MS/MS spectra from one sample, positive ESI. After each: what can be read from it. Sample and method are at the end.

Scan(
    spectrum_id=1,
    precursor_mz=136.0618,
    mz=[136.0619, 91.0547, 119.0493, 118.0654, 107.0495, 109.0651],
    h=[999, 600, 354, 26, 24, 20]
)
Composition C5H6N5+; not identified further. Elutes at 18 s.

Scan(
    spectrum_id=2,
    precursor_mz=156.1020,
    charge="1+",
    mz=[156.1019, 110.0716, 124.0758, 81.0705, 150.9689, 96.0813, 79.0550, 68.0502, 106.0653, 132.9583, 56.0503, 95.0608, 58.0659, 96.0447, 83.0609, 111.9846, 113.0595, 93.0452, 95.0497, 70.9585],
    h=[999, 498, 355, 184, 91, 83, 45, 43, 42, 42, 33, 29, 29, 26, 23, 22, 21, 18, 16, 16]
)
Composition C8H14NO2+; not identified further. This scan alone may not settle the call. Elutes at 22 s.
Ranked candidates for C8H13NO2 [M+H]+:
  methyl 7-azabicyclo[2.2.1]heptane-2-carboxylate, COC(=O)C1CC2CCC1N2, p=0.05
  Pyrrolam B, COC12CCCN1C(=O)CC2, p=0.03
  methyl 2,3,4,7-tetrahydro-1H-azepine-5-carboxylate, COC(=O)C1=CCNCCC1, p=0.03
  not listed, p=0.89
Assigned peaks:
  156.1019 precursor
  124.0758 C7H10NO+
  113.0595 C6H9O2+
  106.0653 C7H8N+
  96.0813 C6H10N+
  96.0447 C5H6NO+
  81.0705 C6H9+
  79.0550 C6H7+
  68.0502 C4H6N+
  58.0659 C3H8N+
  56.0503 C3H6N+

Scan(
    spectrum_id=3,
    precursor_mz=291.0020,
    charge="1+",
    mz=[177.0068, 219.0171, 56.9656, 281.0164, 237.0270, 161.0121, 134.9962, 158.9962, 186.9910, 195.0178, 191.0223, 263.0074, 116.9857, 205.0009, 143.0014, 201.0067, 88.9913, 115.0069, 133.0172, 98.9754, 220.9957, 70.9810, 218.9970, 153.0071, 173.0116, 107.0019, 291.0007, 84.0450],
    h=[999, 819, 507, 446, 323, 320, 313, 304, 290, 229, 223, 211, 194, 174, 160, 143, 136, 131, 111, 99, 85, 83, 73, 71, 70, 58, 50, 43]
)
Probably not a sample metabolite as such: calcium adduct ion, CaC8H11O9+. Elutes at 28 s.

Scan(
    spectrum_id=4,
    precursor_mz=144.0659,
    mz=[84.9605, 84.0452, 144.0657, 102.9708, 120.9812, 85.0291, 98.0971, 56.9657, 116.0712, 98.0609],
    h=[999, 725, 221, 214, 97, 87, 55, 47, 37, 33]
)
Composition C6H10NO3+; not identified further. This scan alone may not settle the call. Some main peaks are unassigned, so the spectrum may be mixed. Elutes at 39 s.

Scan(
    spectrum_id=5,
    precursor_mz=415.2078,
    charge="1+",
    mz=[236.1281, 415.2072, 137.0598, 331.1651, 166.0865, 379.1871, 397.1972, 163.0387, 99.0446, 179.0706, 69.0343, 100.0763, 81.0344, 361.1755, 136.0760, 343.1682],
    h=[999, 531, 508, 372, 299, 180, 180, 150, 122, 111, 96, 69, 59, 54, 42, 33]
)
Candidate ion formulas, none certain: C19H31N2O8+ (91% of fragment height). The first would be C19H30N2O8 as [M+H]+. If C19H31N2O8+: fragments: 397.1972 C19H29N2O7+, 379.1871 C19H27N2O6+, 361.1755 C19H25N2O5+, 331.1651 C18H23N2O4+, 236.1281 C13H18NO3+, 179.0706 C10H11O3+, 166.0865 C9H12NO2+, 163.0387 C9H7O3+, 137.0598 C8H9O2+, 136.0760 C8H10NO+, 100.0763 C5H10NO+, 99.0446 C5H7O2+, 81.0344 C5H5O+, 69.0343 C4H5O+. Precursor loses H2O to 397.1972, 2 H2O to 379.1871. Elutes at 40 s.

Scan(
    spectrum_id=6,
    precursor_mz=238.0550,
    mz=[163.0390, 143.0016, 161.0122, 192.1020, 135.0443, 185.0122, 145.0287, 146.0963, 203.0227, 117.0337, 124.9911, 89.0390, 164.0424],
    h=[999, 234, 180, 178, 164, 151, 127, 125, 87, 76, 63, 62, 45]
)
Probably not a sample metabolite as such: calcium adduct ion, CaC7H18O4S+. Elutes at 41 s.

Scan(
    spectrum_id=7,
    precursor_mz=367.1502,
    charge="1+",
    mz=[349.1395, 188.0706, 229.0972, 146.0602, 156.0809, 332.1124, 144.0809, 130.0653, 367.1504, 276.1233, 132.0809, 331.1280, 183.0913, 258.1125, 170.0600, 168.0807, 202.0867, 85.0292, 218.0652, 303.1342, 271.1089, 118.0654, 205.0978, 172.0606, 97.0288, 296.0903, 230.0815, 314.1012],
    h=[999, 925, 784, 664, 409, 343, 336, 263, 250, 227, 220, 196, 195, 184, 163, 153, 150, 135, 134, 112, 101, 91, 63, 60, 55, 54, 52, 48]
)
[M+H]+ of C17H22N2O7; probably 1-beta-D-Glucopyranosyl-L-tryptophan, NC(Cc1cn(C2OC(CO)C(O)C(O)C2O)c2ccccc12)C(=O)O or a near isomer. Elutes at 42 s.
Ranked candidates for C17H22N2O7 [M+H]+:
  Tryptophan 2-C-mannoside, NC(Cc1c(C2OC(CO)C(O)C(O)C2O)[nH]c2ccccc12)C(=O)O, p=0.30
  1-beta-D-Glucopyranosyl-L-tryptophan, NC(Cc1cn(C2OC(CO)C(O)C(O)C2O)c2ccccc12)C(=O)O, p=0.22
  O=C(O)C1Cc2c([nH]c3ccccc23)C(C(O)C(O)C(O)C(O)CO)N1, p=0.03
  not listed, p=0.45
Assigned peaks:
  367.1504 precursor
  349.1395 C17H21N2O6+
  332.1124 C17H18NO6+
  331.1280 C17H19N2O5+
  303.1342 C16H19N2O4+
  276.1233 C15H18NO4+
  271.1089 C15H15N2O3+
  258.1125 C15H16NO3+
  230.0815 C13H12NO3+
  229.0972 C13H13N2O2+
  205.0978 C11H13N2O2+
  202.0867 C12H12NO2+
  188.0706 C11H10NO2+
  183.0913 C12H11N2+
  172.0606 C7H10NO4+
  170.0600 C11H8NO+
  168.0807 C12H10N+
  156.0809 C11H10N+
  146.0602 C9H8NO+
  144.0809 C10H10N+
  132.0809 C9H10N+
  130.0653 C9H8N+
  118.0654 C8H8N+
  97.0288 C5H5O2+
  85.0292 C4H5O2+

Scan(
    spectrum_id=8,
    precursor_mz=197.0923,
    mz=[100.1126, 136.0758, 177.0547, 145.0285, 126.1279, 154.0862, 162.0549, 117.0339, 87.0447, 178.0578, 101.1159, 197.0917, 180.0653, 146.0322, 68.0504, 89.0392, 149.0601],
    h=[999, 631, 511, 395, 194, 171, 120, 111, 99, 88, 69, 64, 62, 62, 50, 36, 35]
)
Composition C9H13N2O3+; not identified further. This scan alone may not settle the call. Some main peaks are unassigned, so the spectrum may be mixed. Elutes at 43 s.

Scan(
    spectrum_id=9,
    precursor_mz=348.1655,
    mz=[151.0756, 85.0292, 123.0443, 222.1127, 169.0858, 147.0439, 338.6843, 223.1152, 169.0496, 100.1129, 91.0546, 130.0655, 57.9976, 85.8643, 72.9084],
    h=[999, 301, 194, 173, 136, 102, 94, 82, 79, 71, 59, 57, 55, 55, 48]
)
[M+NH4]+ of C15H22O8; a weak lead is COc1cc(CCO)ccc1OC1OC(CO)C(O)C(O)C1O or something close to it. Elutes at 44 s.
Assigned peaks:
  222.1127 C12H16NO3+
  169.0858 C9H13O3+
  169.0496 C8H9O4+
  151.0756 C9H11O2+
  147.0439 C9H7O2+
  123.0443 C7H7O2+
  91.0546 C7H7+
  85.0292 C4H5O2+

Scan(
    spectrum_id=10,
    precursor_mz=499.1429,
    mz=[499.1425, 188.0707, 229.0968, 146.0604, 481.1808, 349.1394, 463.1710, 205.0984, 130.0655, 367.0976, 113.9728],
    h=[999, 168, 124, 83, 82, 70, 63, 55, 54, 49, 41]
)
Composition C20H28NaO13+; not identified further. Another ion of the same compound would help confirm this. Elutes at 44 s.

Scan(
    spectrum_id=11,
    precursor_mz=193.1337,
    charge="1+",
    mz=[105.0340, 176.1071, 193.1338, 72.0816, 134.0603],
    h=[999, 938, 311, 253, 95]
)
[M+H]+ of C11H16N2O; best candidate, uncertain: Aminobutyl benzamide, NCCCCNC(=O)c1ccccc1. Class: Benzene and substituted derivatives. Elutes at 45 s.
Ranked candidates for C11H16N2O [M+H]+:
  Aminobutyl benzamide, NCCCCNC(=O)c1ccccc1, p=0.68
  not listed, p=0.32
Assigned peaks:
  193.1338 precursor
  176.1071 C11H14NO+
  134.0603 C8H8NO+
  105.0340 C7H5O+
  72.0816 C4H10N+

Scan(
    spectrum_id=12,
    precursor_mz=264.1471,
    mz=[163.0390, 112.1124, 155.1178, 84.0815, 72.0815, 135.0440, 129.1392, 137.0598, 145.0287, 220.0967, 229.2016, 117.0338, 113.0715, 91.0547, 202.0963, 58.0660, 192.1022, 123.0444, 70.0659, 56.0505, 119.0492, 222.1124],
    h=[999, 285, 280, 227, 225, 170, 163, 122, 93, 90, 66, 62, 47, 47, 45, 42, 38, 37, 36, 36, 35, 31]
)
By mass alone: 129.1392 C7H17N2+, 112.1124 C7H14N+, 84.0815 C5H10N+, 72.0815 C4H10N+. Commonly read as 84.0815 (lysine or pipecolate immonium), though other structures fit. Elutes at 48 s.

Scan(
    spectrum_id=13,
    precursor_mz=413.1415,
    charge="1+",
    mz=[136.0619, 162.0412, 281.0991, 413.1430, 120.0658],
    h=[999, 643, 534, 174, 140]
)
Likely N6-Threonylcarbamoyladenosine, CC(O)C(NC(=O)Nc1ncnc2c1ncn2C1OC(CO)C(O)C1O)C(=O)O (C15H20N6O8, [M+H]+). Class: Purine nucleosides. Elutes at 48 s.
Ranked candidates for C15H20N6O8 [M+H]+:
  N6-Threonylcarbamoyladenosine, CC(O)C(NC(=O)Nc1ncnc2c1ncn2C1OC(CO)C(O)C1O)C(=O)O, p=0.76
  not listed, p=0.24
Assigned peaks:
  413.1430 precursor
  162.0412 C6H4N5O+
  136.0619 C5H6N5+ protonated adenine
  120.0658 C4H10NO3+ from *NC(C(=O)O)C(C)O

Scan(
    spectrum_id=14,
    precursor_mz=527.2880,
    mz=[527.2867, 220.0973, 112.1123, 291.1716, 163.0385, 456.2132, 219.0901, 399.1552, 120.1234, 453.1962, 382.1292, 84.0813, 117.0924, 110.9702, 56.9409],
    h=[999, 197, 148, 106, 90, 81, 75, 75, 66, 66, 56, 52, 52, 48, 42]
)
C28H39N4O6+; most likely C28H38N4O6 as [M+H]+. No structure assigned. This scan alone may not settle the call. Elutes at 49 s.
Ranked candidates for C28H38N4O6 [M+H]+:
  O=C(C=Cc1ccc(O)c(O)c1)NCCCNCCCCNCCCNC(=O)C=Cc1ccc(O)c(O)c1, p=0.45
  NCCCNCCCCN(CCCNC(=O)C=Cc1ccc(O)c(O)c1)C(=O)C=Cc1ccc(O)c(O)c1, p=0.03
  NCCCN(CCCCN(CCCN)C(=O)C=Cc1ccc(O)c(O)c1)C(=O)C=Cc1ccc(O)c(O)c1, p=0.03
  not listed, p=0.49
Assigned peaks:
  527.2867 precursor
  456.2132 C24H30N3O6+
  399.1552 C21H23N2O6+
  382.1292 C21H20NO6+
  291.1716 C16H23N2O3+
  220.0973 C12H14NO3+
  219.0901 C12H13NO3+•
  163.0385 C9H7O3+
  112.1123 C7H14N+
  84.0813 C5H10N+

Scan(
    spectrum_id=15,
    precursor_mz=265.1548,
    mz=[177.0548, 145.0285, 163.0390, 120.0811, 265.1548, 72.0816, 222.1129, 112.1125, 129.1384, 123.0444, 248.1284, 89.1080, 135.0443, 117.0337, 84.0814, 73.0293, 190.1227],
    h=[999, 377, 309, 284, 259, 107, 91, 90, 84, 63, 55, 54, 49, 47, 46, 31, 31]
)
C14H21N2O3+; most likely C14H20N2O3 as [M+H]+. No structure assigned. This scan alone may not settle the call. Elutes at 54 s.
Ranked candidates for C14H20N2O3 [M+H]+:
  N-(5-aminopentyl)-3-(3,4-dihydroxyphenyl)prop-2-enamide, NCCCCCNC(=O)C=Cc1ccc(O)c(O)c1 (in silico), p=0.18
  COc1ccc(C=CC(=O)NCCCCN)cc1O, p=0.06
  not listed, p=0.76
Assigned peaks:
  265.1548 precursor
  248.1284 C14H18NO3+
  222.1129 C12H16NO3+
  177.0548 C10H9O3+
  163.0390 C9H7O3+
  145.0285 C9H5O2+
  135.0443 C8H7O2+
  129.1384 C7H17N2+
  123.0444 C7H7O2+
  120.0811 C8H10N+
  117.0337 C8H5O+
  112.1125 C7H14N+
  89.1080 C4H13N2+
  84.0814 C5H10N+
  72.0816 C4H10N+

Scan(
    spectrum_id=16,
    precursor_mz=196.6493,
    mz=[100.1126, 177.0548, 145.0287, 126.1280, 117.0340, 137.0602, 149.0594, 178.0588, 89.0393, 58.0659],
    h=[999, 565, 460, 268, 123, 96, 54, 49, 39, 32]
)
Unknown. Elutes at 58 s.

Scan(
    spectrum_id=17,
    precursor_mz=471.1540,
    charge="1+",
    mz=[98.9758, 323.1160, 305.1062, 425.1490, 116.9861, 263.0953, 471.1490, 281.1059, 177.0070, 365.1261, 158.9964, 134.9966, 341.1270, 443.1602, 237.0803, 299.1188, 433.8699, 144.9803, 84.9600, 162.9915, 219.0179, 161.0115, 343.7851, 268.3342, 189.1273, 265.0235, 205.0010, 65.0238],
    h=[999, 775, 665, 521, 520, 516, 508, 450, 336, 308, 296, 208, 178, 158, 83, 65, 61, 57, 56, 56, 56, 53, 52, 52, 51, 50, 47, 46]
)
Precursor loses CO to 443.1602, CH2O2 to 425.1490. Elutes at 69 s.

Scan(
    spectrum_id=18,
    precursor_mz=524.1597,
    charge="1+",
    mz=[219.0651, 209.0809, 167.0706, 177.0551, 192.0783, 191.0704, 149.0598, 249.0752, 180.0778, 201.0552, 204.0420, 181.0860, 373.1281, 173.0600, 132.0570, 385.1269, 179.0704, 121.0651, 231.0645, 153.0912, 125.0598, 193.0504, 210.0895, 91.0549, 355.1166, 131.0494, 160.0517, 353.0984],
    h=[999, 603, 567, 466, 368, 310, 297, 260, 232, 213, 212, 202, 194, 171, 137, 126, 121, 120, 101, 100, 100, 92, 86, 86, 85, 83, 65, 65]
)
Tentative composition C24H30NO10S+. Elutes at 71 s.
Assigned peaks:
  373.1281 C20H21O7+
  249.0752 C13H13O5+
  219.0651 C12H11O4+
  209.0809 C11H13O4+
  204.0420 C11H8O4+•
  201.0552 C12H9O3+
  193.0504 C10H9O4+
  192.0783 C11H12O3+•
  191.0704 C11H11O3+
  181.0860 C10H13O3+
  180.0778 C10H12O3+•
  179.0704 C10H11O3+
  177.0551 C10H9O3+
  173.0600 C11H9O2+
  167.0706 C9H11O3+
  153.0912 C9H13O2+
  149.0598 C9H9O2+
  132.0570 C9H8O+•
  131.0494 C9H7O+
  125.0598 C7H9O2+
  121.0651 C8H9O+
  91.0549 C7H7+

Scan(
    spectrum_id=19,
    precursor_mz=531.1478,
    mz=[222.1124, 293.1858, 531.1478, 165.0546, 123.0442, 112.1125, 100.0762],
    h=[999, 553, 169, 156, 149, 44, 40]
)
Composition C24H28NaO12+; not identified further. Another ion of the same compound would help confirm this. Elutes at 77 s.

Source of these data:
Source: Solanum tuberosum
Mass spectrometer: Orbitrap
Material: tuber skin (periderm)
Extract: methanol with 1% acetic acid
Keywords: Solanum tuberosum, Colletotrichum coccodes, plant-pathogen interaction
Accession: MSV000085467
